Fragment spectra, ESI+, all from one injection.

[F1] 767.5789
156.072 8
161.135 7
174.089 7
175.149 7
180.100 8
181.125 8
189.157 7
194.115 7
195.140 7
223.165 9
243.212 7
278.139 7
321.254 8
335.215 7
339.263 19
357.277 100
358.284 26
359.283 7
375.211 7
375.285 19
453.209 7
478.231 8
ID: Likely formula C48H78O7 ([M+H]+, ion C48H79O7+). Elutes at 7.8 min.
Annotated peaks: 375.285: C24H39O3+ | 375.211: C29H27+ | 357.277: C24H37O2+ | 321.254: C24H33+

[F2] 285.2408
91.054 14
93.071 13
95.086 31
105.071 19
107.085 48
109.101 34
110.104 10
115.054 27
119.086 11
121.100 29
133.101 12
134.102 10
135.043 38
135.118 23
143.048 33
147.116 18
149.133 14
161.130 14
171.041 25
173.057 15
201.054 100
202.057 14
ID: The ion is C17H33O3+. Elutes at 8.0 min.

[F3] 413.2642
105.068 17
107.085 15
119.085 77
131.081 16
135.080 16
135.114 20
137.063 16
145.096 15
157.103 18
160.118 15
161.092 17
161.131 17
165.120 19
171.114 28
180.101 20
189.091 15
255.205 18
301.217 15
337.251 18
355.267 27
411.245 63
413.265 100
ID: Ion formula probably C24H38NaO4+. Elutes at 8.1 min.

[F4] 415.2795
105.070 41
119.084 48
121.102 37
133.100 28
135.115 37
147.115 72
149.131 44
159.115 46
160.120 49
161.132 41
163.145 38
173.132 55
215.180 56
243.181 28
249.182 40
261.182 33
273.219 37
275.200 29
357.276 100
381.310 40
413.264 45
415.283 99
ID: Likely formula C24H40O4 ([M+Na]+, ion C24H40NaO4+). Elutes at 7.7 min.
Chance of each structure for C24H40O4 [M+Na]+: Deoxycholic acid, CC(CCC(=O)O)C1CCC2C3CCC4CC(O)CCC4(C)C3CC(O)C12C 0.30 | 11beta,12beta-Dihydroxy-5beta-cholan-24-oic Acid, CC(CCC(=O)O)C1CCC2C3CCC4CCCCC4(C)C3C(O)C(O)C12C 0.05 | CC(CCC(=O)O)C1CCC2C1C(C)CC1C2C(O)CC2CC(O)CCC21C 0.05 | CC(CCC(=O)O)C1CCC2C3CCC4CC(O)CCC4(C)C3C(O)CC12C 0.05 | Avideoxycholic acid, CC(CCC(=O)O)C1C(O)CC2C3CCC4CC(O)CCC4(C)C3CCC21C 0.05 | other 0.50
Annotated peaks: 415.283: C24H40NaO4+ precursor | 275.200: C18H27O2+ | 173.132: C13H17+ | 161.132: C12H17+ | 149.131: C11H17+ | 135.115: C10H15+ | 133.100: C10H13+ | 119.084: C9H11+ | 105.070: C8H9+

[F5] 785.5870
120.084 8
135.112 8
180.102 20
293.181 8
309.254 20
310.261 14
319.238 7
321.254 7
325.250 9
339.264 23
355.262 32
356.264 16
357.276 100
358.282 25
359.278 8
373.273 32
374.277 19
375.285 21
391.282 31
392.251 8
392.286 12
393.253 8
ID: Ion formula probably C48H81O8+. Elutes at 7.8 min.
Annotated peaks: 393.253: C30H33+ | 391.282: C24H39O4+ | 375.285: C24H39O3+ | 373.273: C24H37O3+ | 357.276: C24H37O2+ | 355.262: C24H35O2+ | 339.264: C24H35O+ | 325.250: C23H33O+ | 321.254: C24H33+ | 319.238: C24H31+ | 309.254: C23H33+

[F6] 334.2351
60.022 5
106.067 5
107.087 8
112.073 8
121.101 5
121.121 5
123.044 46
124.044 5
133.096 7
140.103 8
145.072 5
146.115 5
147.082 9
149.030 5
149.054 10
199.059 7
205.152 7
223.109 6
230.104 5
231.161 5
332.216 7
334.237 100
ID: Ion formula probably C20H32NO3+. Elutes at 7.9 min.

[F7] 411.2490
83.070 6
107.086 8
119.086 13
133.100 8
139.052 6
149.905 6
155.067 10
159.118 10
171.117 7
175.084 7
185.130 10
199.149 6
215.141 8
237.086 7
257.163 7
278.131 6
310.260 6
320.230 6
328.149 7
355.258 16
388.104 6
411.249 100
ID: The ion is C24H36NaO4+. This ion alone may not settle the call. Elutes at 8.0 min.

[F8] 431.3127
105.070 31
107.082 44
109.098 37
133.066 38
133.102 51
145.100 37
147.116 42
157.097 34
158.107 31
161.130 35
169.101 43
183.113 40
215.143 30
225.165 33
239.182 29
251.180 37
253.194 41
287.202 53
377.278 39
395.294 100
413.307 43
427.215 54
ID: The ion is C27H43O4+. This scan alone may not settle the call. Elutes at 8.0 min.
Chance of each structure: CC(CCCC(C)C1CCC2C3C(O)CC4CC(O)C(O)CC4(C)C3CC(O)C12C)C(=O)O as [M+H-2H2O]+ 0.12 | CC1=C(CCC(C)CO)OC2CC3C4CCC5CC(O)CCC5(C)C4CC(=O)C3(C)C12 as [M+H]+ 0.05 | other 0.83
Annotated peaks: 395.294: C27H39O2+ loss of 2 H2O | 377.278: C27H37O+ loss of 3 H2O | 253.194: C19H25+ | 215.143: C15H19O+ | 169.101: C13H13+ | 147.116: C11H15+ | 145.100: C11H13+ | 105.070: C8H9+

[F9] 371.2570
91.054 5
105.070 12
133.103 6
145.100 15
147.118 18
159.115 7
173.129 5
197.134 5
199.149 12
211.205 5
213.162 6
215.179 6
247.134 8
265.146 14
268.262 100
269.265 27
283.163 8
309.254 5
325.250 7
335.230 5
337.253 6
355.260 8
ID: Ion formula probably C24H35O3+. Some main peaks are unassigned, so the spectrum may be mixed. Elutes at 8.0 min.

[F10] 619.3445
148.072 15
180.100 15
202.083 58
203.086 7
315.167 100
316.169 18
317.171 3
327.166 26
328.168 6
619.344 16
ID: Likely Stercobilinogen, CCC1C(=O)NC(Cc2[nH]c(Cc3[nH]c(CC4NC(=O)C(C)C4CC)c(C)c3CCC(=O)O)c(CCC(=O)O)c2C)C1C (C33H48N4O6, [M+Na]+). Elutes at 7.5 min.
Chance of each structure for C33H48N4O6 [M+Na]+: Stercobilinogen, CCC1C(=O)NC(Cc2[nH]c(Cc3[nH]c(CC4NC(=O)C(C)C4CC)c(C)c3CCC(=O)O)c(CCC(=O)O)c2C)C1C 0.76 | other 0.24
Annotated peaks: 619.344: C33H48N4NaO6+ precursor | 180.100: C10H14NO2+

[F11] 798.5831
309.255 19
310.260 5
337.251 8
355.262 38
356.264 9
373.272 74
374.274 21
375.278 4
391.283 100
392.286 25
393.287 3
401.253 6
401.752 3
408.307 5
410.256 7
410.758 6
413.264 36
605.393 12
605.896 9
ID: Likely 12-Ketolithocholic acid, CC(CCC(=O)O)C1CCC2C3CCC4CC(O)CCC4(C)C3CC(=O)C12C or a close isomer (C24H38O4, [2M+NH4]+). This ion alone may not settle the call. Elutes at 7.9 min.
Annotated peaks: 413.264: C26H37O4+ | 408.307: C24H42NO4+ | 401.253: C21H37O7+ | 391.283: C24H39O4+ | 373.272: C24H37O3+ | 355.262: C24H35O2+ | 337.251: C24H33O+ | 309.255: C23H33+

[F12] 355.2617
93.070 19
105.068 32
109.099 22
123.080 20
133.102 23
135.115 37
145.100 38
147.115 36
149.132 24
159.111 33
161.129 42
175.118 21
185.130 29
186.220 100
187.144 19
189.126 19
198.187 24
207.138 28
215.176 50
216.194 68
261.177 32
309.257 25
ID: The ion is C24H35O2+. Some main peaks are unassigned, so the spectrum may be mixed. Elutes at 7.9 min.

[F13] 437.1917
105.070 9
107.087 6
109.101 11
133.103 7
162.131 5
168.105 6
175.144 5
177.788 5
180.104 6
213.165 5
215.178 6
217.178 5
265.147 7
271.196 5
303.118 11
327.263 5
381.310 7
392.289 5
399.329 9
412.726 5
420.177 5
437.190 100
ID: Ion formula probably C24H30NaO6+. This ion alone may not settle the call. Elutes at 8.1 min.

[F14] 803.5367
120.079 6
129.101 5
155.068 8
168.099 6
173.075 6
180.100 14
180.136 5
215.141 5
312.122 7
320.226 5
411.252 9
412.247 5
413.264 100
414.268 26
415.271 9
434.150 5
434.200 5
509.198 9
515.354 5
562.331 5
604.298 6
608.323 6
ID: Ion formula probably C48H76NaO8+. Likely class: Steroids and steroid derivatives. Elutes at 7.6 min.
Annotated peaks: 411.252: C26H35O4+ | 155.068: C6H12NaO3+

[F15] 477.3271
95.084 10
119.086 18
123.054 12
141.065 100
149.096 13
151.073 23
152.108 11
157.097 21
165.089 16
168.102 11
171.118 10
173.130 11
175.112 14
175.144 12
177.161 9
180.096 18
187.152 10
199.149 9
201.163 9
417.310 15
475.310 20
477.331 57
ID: Ion formula probably C27H45N2O5+. This scan alone may not settle the call. Elutes at 7.7 min.
Annotated peaks: 477.331: C27H45N2O5+ precursor | 417.310: C25H41N2O3+ loss of C2H4O2 | 201.163: C15H21+ | 177.161: C13H21+ | 175.144: C8H19N2O2+ | 175.112: C12H15O+ | 173.130: C13H17+ | 168.102: C9H14NO2+ | 165.089: C10H13O2+ | 157.097: C7H13N2O2+ | 151.073: C9H11O2+ | 149.096: C10H13O+ | 141.065: C6H9N2O2+ | 123.054: C6H7N2O+ | 95.084: C7H11+

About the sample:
Organism or sample type: Homo sapiens
MS platform: maXis
Study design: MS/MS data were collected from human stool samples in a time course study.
Material: stool
Method: maXis instrument, MS/MS
Study: Human Stool Study from Human Stool
MassIVE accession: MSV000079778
